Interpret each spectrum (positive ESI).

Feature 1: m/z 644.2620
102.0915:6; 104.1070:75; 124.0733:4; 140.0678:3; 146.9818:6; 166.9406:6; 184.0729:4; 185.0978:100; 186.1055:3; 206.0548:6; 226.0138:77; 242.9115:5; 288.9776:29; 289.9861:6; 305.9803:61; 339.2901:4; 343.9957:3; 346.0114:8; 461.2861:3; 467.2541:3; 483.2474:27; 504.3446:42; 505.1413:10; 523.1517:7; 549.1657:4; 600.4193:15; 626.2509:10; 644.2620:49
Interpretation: Neutral losses: H2O to 626.2509. Low-mass fragments fit 104.1070 C5H14NO+, 102.0915 C5H12NO+. Retention 18.8 min.

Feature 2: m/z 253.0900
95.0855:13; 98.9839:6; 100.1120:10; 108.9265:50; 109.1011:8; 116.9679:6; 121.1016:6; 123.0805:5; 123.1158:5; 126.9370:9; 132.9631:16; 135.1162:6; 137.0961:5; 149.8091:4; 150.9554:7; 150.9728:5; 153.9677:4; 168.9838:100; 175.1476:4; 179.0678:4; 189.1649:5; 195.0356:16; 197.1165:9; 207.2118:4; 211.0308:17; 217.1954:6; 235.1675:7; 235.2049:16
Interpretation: Low-mass fragments fit 137.0961 C9H13O+, 135.1162 C10H15+, 123.0805 C8H11O+, 121.1016 C9H13+, 109.1011 C8H13+, 95.0855 C7H11+. Retention 18.9 min.

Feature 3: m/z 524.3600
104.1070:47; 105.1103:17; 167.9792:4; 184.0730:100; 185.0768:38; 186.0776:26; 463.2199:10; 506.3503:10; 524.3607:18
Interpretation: Ion formula probably C26H53NO7P+. What was isolated is the M+2 isotope of that ion. Estimated probability 0.82. Retention 18.9 min.

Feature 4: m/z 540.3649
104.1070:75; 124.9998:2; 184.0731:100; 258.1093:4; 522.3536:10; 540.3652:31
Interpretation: C26H55NO8P+; most likely C26H54NO8P as [M+H]+. No structure assigned. Class: Glycerophospholipids. Estimated probability 0.90. Retention 18.9 min.
Fragment ions: 540.3652 C26H55NO8P+ (precursor); 522.3536 C26H53NO7P+ loss of H2O; 258.1093 C8H21NO6P+; 184.0731 C5H15NO4P+; 104.1070 C5H14NO+

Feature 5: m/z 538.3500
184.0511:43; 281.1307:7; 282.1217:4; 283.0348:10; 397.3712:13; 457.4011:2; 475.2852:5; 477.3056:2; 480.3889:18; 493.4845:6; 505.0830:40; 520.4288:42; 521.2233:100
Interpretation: Ion formula probably C26H53NO8P+. A better scan would help confirm this. Much of the strong signal is not assigned to this ion. Retention 19.0 min.

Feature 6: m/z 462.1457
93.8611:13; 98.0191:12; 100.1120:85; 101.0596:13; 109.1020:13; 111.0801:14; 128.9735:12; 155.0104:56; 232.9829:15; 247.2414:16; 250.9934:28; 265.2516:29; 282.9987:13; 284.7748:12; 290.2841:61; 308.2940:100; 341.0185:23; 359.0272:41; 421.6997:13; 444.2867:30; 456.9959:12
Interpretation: Low-mass fragments fit 101.0596 C5H9O2+, 100.1120 C6H14N+. Retention 19.0 min.

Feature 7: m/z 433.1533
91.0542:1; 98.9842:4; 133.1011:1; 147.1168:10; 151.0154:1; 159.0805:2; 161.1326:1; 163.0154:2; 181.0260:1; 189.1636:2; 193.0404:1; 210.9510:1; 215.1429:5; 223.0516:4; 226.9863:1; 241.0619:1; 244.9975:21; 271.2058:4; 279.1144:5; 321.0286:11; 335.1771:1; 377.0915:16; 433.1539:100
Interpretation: Neutral losses: C4H8 to 377.0915. Low-mass fragments fit 161.1326 C12H17+, 147.1168 C11H15+. Candidate ion formulas, none certain: C24H27NaO4P+ (score 0.12, explains 100%). Retention 19.2 min.

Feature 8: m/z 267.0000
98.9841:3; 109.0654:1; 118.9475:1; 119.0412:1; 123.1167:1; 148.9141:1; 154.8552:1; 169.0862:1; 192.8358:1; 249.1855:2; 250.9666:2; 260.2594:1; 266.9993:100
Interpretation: Reads as inorganic or metal-containing ion. A better scan would help confirm this. Estimated probability 0.77. Retention 19.4 min.

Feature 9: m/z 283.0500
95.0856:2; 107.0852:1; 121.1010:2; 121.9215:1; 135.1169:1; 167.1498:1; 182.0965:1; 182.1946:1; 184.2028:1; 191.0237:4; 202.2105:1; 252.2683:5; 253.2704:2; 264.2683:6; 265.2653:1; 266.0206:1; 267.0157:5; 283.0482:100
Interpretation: Low-mass fragments fit 95.0856 C7H11+. Retention 19.5 min.

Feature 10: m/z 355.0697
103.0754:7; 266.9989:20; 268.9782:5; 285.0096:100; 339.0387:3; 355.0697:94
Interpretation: Reads as siloxane background ion. Estimated probability 0.95. Retention 19.7 min.

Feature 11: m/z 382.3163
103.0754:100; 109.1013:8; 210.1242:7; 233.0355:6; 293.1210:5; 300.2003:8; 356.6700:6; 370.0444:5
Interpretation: Low-mass fragments fit 109.1013 C8H13+, 103.0754 C5H11O2+. Retention 20.1 min.

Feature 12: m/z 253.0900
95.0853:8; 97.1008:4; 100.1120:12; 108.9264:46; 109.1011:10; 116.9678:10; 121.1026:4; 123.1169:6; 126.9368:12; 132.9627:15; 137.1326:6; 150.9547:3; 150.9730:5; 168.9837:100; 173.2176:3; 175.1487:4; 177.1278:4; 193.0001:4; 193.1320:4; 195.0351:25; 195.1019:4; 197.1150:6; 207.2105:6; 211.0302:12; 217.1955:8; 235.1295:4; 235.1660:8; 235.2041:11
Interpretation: Low-mass fragments fit 123.1169 C9H15+, 109.1011 C8H13+, 95.0853 C7H11+. Retention 20.2 min.

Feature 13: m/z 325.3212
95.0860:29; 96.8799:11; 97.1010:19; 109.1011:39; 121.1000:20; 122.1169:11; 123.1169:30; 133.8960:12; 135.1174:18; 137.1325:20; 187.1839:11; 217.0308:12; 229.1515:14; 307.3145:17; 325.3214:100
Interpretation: Ion formula probably C20H41N2O+. Estimated probability 0.60. Retention 20.2 min.
Fragment ions: 325.3214 C20H41N2O+ (precursor); 137.1325 C10H17+ loss of C10H24N2O; 135.1174 C10H15+ loss of C10H26N2O; 123.1169 C9H15+; 109.1011 C8H13+; 97.1010 C7H13+; 95.0860 C7H11+

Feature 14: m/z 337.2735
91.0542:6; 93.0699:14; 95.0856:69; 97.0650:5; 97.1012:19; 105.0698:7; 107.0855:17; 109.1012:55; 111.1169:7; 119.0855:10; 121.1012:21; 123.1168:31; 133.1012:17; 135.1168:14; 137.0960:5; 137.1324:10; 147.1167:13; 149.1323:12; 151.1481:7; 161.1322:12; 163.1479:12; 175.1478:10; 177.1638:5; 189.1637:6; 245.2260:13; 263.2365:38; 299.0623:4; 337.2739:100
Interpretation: Likely the lipid MG 18:2 (C21H38O4, [M+H-H2O]+). Estimated probability 0.72. Retention 20.5 min.
Fragment ions: 337.2739 C21H37O3+ (precursor); 263.2365 C18H31O+ loss of C3H6O2; 245.2260 C18H29+ loss of C3H8O3; 189.1637 C14H21+ loss of C7H16O3; 177.1638 C13H21+ loss of C8H16O3; 175.1478 C13H19+ loss of C8H18O3; 163.1479 C12H19+ loss of C9H18O3; 161.1322 C12H17+ loss of C9H20O3; 151.1481 C11H19+ loss of C10H18O3; 149.1323 C11H17+ loss of C10H20O3; 147.1167 C11H15+ loss of C10H22O3; 137.1324 C10H17+; 137.0960 C9H13O+; 135.1168 C10H15+; 133.1012 C10H13+; 123.1168 C9H15+; 121.1012 C9H13+; 119.0855 C9H11+; 111.1169 C8H15+; 109.1012 C8H13+; 107.0855 C8H11+; 105.0698 C8H9+; 97.1012 C7H13+; 97.0650 C6H9O+; 95.0856 C7H11+; 93.0699 C7H9+; 91.0542 C7H7+

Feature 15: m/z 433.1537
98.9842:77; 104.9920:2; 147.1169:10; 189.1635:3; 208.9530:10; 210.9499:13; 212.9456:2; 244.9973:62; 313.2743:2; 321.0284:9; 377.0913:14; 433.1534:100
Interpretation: Neutral losses: C4H8 to 377.0913. Low-mass fragments fit 147.1169 C11H15+. Retention 20.9 min.

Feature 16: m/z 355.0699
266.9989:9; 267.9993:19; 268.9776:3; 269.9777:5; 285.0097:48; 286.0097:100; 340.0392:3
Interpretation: Reads as siloxane background ion. A better scan would help confirm this. Estimated probability 0.93. Retention 20.9 min.

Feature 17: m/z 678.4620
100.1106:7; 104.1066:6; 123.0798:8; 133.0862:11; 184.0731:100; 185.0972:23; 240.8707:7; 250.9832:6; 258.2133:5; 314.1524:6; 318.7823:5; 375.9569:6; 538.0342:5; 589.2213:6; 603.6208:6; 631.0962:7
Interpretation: Low-mass fragments fit 133.0862 C6H13O3+, 104.1066 C5H14NO+. Retention 21.0 min.

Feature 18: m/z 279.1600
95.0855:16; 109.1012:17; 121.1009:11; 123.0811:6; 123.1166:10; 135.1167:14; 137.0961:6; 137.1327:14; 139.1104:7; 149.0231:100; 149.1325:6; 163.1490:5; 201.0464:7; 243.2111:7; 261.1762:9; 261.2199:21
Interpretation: Ion formula probably C16H23O4+. A better scan would help confirm this. Estimated probability 0.61. Retention 21.1 min.
Possible structures for C16H22O4 [M+H]+ (probability): Dibutyl phthalate, CCCCOC(=O)c1ccccc1C(=O)OCCCC, p=20%; Diisobutyl phthalate, CC(C)COC(=O)c1ccccc1C(=O)OCC(C)C, p=4%; not listed, p=76%
Fragment ions: 163.1490 C12H19+ loss of C4H4O4; 149.1325 C11H17+ loss of C5H6O4; 149.0231 C8H5O3+ loss of C8H18O; 137.1327 C10H17+ loss of C6H6O4; 137.0961 C9H13O+ loss of C7H10O3; 135.1167 C10H15+ loss of C6H8O4; 123.1166 C9H15+ loss of C7H8O4; 123.0811 C8H11O+ loss of C8H12O3; 121.1009 C9H13+ loss of C7H10O4; 109.1012 C8H13+ loss of C8H10O4; 95.0855 C7H11+ loss of C9H12O4

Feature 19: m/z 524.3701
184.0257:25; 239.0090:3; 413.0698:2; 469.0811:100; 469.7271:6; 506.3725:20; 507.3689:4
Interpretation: The ion is C26H55NO7P+. A better scan would help confirm this. Much of the strong signal is not assigned to this ion. Retention 21.6 min.

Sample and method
Source: Mus musculus
Mass spectrometer: LTQ Orbitrap Velos
Time: 4 days
Material: lung
Method: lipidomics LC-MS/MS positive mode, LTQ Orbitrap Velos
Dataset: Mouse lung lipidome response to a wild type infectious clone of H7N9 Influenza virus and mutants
Keywords: omics, lipidomics, H7N9
